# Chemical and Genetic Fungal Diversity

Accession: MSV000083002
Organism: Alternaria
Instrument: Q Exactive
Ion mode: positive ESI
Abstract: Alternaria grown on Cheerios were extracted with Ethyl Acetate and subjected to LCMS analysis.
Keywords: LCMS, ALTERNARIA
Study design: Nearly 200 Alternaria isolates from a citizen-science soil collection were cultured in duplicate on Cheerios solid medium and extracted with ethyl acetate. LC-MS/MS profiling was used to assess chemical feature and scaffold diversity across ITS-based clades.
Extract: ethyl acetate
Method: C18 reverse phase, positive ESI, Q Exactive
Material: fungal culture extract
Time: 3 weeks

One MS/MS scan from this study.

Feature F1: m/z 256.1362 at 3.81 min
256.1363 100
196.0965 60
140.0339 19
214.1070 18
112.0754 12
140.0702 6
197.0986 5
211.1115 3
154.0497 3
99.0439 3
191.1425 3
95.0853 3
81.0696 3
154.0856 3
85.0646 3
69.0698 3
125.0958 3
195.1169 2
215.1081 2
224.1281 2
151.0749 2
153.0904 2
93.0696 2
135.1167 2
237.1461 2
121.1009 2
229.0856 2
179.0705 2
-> Small ions: 140.0702 C7H10NO2+, 112.0754 C6H10NO+, 99.0439 C5H7O2+.
